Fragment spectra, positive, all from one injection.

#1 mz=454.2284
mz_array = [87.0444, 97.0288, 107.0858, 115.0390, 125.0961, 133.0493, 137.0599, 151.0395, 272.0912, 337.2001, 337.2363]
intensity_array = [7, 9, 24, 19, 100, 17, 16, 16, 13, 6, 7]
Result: Ion C19H36NO11+, likely [M+NH4]+ of C19H32O11; structure open. Elutes at 223 s.
Assigned peaks: 151.0395: C8H7O3+; 137.0599: C8H9O2+; 133.0493: C5H9O4+; 125.0961: C8H13O+; 115.0390: C5H7O3+; 107.0858: C8H11+; 97.0288: C5H5O2+; 87.0444: C4H7O2+

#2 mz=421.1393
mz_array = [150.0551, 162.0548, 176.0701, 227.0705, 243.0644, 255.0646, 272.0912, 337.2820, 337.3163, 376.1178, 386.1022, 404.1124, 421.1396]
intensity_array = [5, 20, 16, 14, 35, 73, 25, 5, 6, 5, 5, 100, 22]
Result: Best ion formula, uncertain: C23H21N2O6+. Elutes at 225 s.
Assigned peaks: 421.1396: C23H21N2O6+ (precursor); 404.1124: C23H18NO6+ (NH3 lost); 386.1022: C23H16NO5+ (H2O + NH3 lost); 376.1178: C22H18NO5+ (CH3NO lost); 272.0912: C15H14NO4+; 255.0646: C15H11O4+; 243.0644: C14H11O4+; 227.0705: C14H11O3+; 176.0701: C10H10NO2+; 162.0548: C9H8NO2+; 150.0551: C8H8NO2+

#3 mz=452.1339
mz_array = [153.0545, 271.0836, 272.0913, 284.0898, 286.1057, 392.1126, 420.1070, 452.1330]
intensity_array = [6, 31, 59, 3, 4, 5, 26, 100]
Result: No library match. Formula candidates: C24H22NO8+ 0.87; C16H26N3O10S+ 0.08. If C24H22NO8+: peaks explained: 420.1070 C23H18NO7+, 392.1126 C22H18NO6+, 272.0913 C15H14NO4+, 153.0545 C8H9O3+. Losses from the precursor: CH4O to 420.1070. Elutes at 237 s.

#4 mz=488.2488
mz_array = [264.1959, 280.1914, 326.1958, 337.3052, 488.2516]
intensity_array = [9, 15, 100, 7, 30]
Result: Best ion formula, uncertain: C23H38NO10+. Elutes at 247 s.
Assigned peaks: 488.2516: C23H38NO10+ (precursor); 326.1958: C17H28NO5+; 280.1914: C16H26NO3+; 264.1959: C16H26NO2+

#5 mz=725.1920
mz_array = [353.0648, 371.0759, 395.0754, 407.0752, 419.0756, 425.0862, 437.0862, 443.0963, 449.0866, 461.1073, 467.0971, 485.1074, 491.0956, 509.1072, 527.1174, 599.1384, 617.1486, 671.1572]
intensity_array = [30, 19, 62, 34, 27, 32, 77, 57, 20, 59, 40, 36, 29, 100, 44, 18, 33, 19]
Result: Ion C32H37O19+, likely [M+H]+ of C32H36O19; structure open. Elutes at 251 s.
Assigned peaks: 617.1486: C29H29O15+; 599.1384: C29H27O14+; 527.1174: C26H23O12+; 485.1074: C24H21O11+; 467.0971: C24H19O10+; 461.1073: C22H21O11+; 443.0963: C22H19O10+; 437.0862: C23H17O9+; 425.0862: C22H17O9+; 407.0752: C22H15O8+; 395.0754: C21H15O8+; 371.0759: C19H15O8+; 353.0648: C19H13O7+
Candidates for C32H36O19 [M+H]+, with the chance of each: CC(O)(CC(=O)O)CC(=O)OCC1OC(c2c(O)c(C3OCC(O)C(O)C3O)c3oc(-c4ccc(O)c(O)c4)cc(=O)c3c2O)C(O)C(O)C1O (in silico) 0.09; CC(O)(CC(=O)O)CC(=O)OCC1OC(c2c(O)c(C3OCC(O)C(O)C3O)c(O)c3c(=O)cc(-c4ccc(O)c(O)c4)oc23)C(O)C(O)C1O (in silico) 0.04; something else 0.87

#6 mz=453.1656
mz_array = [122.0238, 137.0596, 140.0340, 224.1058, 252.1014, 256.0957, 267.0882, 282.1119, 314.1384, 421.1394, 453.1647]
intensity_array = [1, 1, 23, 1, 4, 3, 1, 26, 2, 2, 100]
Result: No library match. Formula candidates: C24H25N2O7+ 0.86. The first would be C24H24N2O7 as [M+H]+. If C24H25N2O7+: assigned ions: 421.1394 C23H21N2O6+, 314.1384 C18H20NO4+, 282.1119 C17H16NO3+, 256.0957 C15H14NO3+, 252.1014 C16H14NO2+, 140.0340 C6H6NO3+, 137.0596 C8H9O2+, 122.0238 C6H4NO2+. Elutes at 253 s.

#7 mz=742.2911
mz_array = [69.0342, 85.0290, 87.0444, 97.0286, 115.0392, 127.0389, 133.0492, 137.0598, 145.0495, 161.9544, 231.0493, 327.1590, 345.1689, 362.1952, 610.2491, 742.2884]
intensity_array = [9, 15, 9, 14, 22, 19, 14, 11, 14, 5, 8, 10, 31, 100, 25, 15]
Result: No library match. Formula candidates: C34H48NO17+ 0.81. The first would be C34H44O17 as [M+NH4]+. If C34H48NO17+: fragments: 610.2491 C29H40NO13+, 362.1952 C20H28NO5+, 345.1689 C20H25O5+, 327.1590 C20H23O4+, 231.0493 C9H11O7+, 145.0495 C6H9O4+, 137.0598 C8H9O2+, 133.0492 C5H9O4+, 127.0389 C6H7O3+, 115.0392 C5H7O3+, 97.0286 C5H5O2+, 87.0444 C4H7O2+, 85.0290 C4H5O2+, 69.0342 C4H5O+. Losses from the precursor: C5H8O4 to 610.2491. Elutes at 257 s.

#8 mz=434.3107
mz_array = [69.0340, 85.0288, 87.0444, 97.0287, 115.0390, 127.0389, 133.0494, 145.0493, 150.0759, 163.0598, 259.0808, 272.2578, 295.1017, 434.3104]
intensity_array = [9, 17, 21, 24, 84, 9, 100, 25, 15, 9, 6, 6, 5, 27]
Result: Best ion formula, uncertain: C22H44NO7+. This scan alone may not settle the call. Elutes at 257 s.
Assigned peaks: 434.3104: C22H44NO7+ (precursor); 272.2578: C16H34NO2+; 163.0598: C6H11O5+; 150.0759: C5H12NO4+; 145.0493: C6H9O4+; 133.0494: C5H9O4+; 127.0389: C6H7O3+; 115.0390: C5H7O3+; 97.0287: C5H5O2+; 87.0444: C4H7O2+; 85.0288: C4H5O2+; 69.0340: C4H5O+

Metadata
Organism: Monstera deliciosa
Acquired on: Orbitrap Fusion
Run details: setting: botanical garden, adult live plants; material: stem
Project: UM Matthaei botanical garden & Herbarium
Tags: Plant peptides
